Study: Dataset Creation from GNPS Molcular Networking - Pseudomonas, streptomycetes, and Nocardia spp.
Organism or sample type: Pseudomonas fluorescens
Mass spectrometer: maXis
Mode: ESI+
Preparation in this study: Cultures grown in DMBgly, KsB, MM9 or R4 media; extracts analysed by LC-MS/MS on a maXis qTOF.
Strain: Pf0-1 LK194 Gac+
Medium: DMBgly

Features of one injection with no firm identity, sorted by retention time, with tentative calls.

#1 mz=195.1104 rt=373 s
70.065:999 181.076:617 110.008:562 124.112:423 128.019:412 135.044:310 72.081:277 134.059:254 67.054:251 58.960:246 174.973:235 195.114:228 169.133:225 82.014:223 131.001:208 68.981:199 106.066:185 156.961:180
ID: Fragments with one fitting formula: 124.112 C8H14N+, 72.081 C4H10N+, 70.065 C4H8N+. Possible markers: 70.065 (proline immonium).

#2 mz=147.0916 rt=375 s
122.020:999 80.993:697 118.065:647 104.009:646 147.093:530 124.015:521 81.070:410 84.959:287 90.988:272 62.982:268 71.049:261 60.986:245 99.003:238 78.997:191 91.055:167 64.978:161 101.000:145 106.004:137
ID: Composition C9H11N2+; not identified further. This scan alone may not settle the call. Much of the strong signal is not assigned to this ion.

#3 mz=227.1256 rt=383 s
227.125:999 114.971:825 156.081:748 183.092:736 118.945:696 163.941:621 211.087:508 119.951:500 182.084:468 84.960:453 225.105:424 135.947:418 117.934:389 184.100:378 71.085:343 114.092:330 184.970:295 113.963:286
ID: Fragments with one fitting formula: 71.085 C5H11+.

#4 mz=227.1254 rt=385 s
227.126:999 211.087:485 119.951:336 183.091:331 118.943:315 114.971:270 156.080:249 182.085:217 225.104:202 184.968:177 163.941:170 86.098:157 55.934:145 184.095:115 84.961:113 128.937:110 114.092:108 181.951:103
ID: Unassigned.

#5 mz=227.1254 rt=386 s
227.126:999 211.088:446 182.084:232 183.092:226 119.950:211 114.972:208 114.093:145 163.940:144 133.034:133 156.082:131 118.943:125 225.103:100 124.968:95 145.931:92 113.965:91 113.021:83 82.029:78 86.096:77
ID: Fragments with one fitting formula: 86.096 C5H12N+. Possible markers: 86.096 (leucine or isoleucine immonium).

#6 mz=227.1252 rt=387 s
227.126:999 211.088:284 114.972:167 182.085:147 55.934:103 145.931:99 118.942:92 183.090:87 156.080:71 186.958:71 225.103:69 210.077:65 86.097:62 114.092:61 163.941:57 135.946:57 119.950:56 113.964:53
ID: Fragments with one fitting formula: 86.097 C5H12N+.

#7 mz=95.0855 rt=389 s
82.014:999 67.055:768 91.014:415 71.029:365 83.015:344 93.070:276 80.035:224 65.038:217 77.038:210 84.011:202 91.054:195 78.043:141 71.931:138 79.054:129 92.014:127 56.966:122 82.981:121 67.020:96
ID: Best ion formula, uncertain: C7H11+. May be an in-source fragment. Much of the strong signal is not assigned to this ion.

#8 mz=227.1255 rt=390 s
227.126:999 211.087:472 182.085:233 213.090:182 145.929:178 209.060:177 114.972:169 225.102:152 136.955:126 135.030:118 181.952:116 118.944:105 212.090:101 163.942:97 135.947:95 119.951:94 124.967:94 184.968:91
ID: Not annotated.

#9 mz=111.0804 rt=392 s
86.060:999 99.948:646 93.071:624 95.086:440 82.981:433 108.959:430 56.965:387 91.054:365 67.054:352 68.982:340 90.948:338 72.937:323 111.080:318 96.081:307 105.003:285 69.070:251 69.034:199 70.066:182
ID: Precursor loses H2O to 93.071, C2H2O to 69.070, C3H6 to 69.034. Fragments with one fitting formula: 95.086 C7H11+, 93.071 C7H9+, 67.054 C5H7+.

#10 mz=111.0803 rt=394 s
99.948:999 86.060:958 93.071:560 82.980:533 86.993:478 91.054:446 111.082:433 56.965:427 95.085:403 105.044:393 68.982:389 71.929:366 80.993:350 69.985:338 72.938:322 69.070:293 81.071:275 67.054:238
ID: Fragments: 93.071 C7H9+, 69.070 C5H9+. C7H11O+; most likely C7H10O as [M+H]+. No structure assigned. Much of the strong signal is not assigned to this ion.

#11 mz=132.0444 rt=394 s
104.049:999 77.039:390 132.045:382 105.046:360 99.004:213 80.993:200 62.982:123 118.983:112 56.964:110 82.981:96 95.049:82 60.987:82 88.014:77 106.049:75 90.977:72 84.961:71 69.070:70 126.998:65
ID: Main product ions: 104.049 C7H6N+, 77.039 C6H5+. Best ion formula, uncertain: C8H6NO+.

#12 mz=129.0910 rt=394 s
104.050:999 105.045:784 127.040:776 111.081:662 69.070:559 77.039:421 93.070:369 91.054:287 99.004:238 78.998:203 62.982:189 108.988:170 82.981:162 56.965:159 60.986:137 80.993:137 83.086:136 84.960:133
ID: Fragment formulas: 111.081 C7H11O+, 93.070 C7H9+, 77.039 C6H5+, 69.070 C5H9+. C7H13O2+; most likely C7H12O2 as [M+H]+. No structure assigned. Much of the strong signal is not assigned to this ion.

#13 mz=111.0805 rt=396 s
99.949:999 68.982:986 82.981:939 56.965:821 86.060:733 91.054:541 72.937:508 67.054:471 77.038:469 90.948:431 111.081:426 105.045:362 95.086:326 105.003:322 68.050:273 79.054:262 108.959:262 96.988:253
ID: Main product ions: 77.038 C6H5+, 67.054 C5H7+. Best ion formula, uncertain: C7H11O+. Much of the strong signal is not assigned to this ion.

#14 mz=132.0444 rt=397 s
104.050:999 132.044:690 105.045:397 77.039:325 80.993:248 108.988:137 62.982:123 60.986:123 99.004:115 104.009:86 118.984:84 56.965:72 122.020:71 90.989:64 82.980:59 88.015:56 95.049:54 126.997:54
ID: Main product ions: 104.050 C7H6N+, 77.039 C6H5+. Best ion formula, uncertain: C8H6NO+.

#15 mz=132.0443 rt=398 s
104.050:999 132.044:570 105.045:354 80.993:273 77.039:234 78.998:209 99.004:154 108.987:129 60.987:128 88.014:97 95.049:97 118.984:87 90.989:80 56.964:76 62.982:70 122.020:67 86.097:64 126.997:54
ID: Best ion formula, uncertain: C8H6NO+.

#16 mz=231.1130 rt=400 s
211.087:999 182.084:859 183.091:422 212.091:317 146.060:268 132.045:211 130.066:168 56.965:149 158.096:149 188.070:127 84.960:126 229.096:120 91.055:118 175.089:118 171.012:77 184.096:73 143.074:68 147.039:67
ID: Fragment formulas: 146.060 C9H8NO+, 132.045 C8H6NO+. C13H15N2O2+; most likely C13H14N2O2 as [M+H]+. No structure assigned.

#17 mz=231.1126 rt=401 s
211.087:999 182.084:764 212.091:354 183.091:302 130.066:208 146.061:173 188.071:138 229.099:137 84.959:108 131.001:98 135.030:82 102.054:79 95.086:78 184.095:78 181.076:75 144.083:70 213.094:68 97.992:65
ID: Composition C13H15N2O2+; not identified further. This scan alone may not settle the call.

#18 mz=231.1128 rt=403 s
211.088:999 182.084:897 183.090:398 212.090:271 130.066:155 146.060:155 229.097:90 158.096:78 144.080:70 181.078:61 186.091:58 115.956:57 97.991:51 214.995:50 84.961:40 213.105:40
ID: Fragments: 146.060 C9H8NO+, 130.066 C9H8N+. C13H15N2O2+; most likely C13H14N2O2 as [M+H]+. No structure assigned.

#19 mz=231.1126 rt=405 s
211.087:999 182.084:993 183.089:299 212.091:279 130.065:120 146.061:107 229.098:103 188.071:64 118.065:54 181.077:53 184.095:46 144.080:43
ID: Fragment formulas: 188.071 C11H10NO2+, 146.061 C9H8NO+, 130.065 C9H8N+. Composition C13H15N2O2+; not identified further.

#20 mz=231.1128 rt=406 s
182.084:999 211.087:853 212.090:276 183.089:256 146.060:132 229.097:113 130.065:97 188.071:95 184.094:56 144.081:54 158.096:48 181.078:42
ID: Assigned ions: 146.060 C9H8NO+, 130.065 C9H8N+. Composition C13H15N2O2+; not identified further.

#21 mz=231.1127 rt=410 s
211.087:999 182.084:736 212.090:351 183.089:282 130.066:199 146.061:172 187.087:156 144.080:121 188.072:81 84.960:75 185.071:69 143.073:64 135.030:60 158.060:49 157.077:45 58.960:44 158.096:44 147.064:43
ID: Main product ions: 187.087 C11H11N2O+, 185.071 C11H9N2O+, 158.060 C10H8NO+, 146.061 C9H8NO+, 144.080 C10H10N+, 130.066 C9H8N+. C13H15N2O2+; most likely C13H14N2O2 as [M+H]+. No structure assigned.

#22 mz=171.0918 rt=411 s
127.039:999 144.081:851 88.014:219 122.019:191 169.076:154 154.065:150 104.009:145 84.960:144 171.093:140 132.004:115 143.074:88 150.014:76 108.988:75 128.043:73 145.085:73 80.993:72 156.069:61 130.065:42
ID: Composition C11H11N2+; not identified further. This scan alone may not settle the call. Much of the strong signal is not assigned to this ion.

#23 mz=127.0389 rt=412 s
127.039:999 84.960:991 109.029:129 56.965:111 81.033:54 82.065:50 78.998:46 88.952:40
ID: Main product ions: 109.029 C6H5O2+, 81.033 C5H5O+. Best ion formula, uncertain: C6H7O3+.

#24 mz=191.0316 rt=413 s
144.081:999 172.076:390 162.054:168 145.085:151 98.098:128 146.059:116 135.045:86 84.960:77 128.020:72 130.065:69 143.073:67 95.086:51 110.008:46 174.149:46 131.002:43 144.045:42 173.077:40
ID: Unassigned.

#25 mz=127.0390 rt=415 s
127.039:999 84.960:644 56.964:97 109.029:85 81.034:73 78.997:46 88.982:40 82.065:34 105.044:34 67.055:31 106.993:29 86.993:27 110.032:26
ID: Peaks explained: 109.029 C6H5O2+, 81.034 C5H5O+. Best ion formula, uncertain: C6H7O3+.
